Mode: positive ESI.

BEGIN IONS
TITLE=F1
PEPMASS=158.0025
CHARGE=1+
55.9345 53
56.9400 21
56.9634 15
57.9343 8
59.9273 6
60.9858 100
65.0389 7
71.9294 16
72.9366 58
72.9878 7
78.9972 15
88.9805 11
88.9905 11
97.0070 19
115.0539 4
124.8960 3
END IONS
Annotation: Likely inorganic or metal-containing ion. Confidence 0.80. Observed at 0.6 min.

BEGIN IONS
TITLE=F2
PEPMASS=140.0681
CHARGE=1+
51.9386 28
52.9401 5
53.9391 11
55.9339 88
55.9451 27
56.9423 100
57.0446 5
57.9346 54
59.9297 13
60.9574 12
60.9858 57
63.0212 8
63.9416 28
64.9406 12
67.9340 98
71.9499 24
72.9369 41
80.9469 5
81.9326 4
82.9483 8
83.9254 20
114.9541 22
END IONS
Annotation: Likely inorganic or metal-containing ion. Confidence 0.80. Observed at 0.7 min.

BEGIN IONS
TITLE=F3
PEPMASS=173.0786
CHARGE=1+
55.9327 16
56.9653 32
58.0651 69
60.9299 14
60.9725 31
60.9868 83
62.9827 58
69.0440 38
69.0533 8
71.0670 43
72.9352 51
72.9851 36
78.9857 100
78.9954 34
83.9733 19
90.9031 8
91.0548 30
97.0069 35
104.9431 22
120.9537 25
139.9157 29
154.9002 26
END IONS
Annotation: Small ions: 69.0440 C3H5N2+. Observed at 1.2 min.

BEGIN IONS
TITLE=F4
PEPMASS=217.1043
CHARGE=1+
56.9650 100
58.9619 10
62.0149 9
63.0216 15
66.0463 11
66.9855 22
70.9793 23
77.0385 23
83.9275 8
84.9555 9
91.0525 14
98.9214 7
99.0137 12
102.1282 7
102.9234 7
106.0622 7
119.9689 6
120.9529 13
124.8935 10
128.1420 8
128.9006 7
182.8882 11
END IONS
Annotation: Small ions: 77.0385 C6H5+. Observed at 1.7 min.

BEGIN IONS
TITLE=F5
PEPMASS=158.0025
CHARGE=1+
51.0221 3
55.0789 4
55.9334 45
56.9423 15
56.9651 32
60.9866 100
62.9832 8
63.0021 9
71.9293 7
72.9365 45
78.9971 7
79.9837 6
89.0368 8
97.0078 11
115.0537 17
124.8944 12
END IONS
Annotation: Likely inorganic or metal-containing ion. Confidence 0.80. Observed at 2.1 min.

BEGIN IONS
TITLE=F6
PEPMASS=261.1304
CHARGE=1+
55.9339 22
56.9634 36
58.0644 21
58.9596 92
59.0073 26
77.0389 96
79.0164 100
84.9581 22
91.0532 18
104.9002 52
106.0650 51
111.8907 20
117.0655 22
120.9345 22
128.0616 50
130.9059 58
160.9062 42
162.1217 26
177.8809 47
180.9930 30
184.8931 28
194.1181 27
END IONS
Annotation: Small ions: 117.0655 C4H9N2O2+, 106.0650 C7H8N+, 77.0389 C6H5+, 58.0644 C3H8N+. Observed at 2.1 min.

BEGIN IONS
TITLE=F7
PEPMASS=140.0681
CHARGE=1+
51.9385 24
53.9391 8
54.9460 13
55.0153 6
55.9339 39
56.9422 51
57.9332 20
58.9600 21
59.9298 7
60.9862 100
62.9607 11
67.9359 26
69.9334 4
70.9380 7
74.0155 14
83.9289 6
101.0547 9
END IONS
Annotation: Likely inorganic or metal-containing ion. A better scan would help confirm this. Confidence 0.78. Observed at 3.6 min.

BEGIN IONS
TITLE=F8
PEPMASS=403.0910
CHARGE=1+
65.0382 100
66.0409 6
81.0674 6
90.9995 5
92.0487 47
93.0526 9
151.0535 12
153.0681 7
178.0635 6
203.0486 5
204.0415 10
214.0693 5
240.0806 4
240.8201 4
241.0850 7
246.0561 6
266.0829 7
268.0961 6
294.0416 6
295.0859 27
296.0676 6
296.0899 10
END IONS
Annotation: Small ions: 92.0487 C6H6N+, 65.0382 C5H5+. Observed at 5.2 min.

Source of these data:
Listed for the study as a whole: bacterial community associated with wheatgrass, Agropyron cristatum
MS platform: Agilent iFunnel 6550 Q-ToF LC/MS System
Study design: Time-course study of the metabolic stability of control and wheatgrass-associated mixed microbial cultures.
Material: mixed microbial culture
Data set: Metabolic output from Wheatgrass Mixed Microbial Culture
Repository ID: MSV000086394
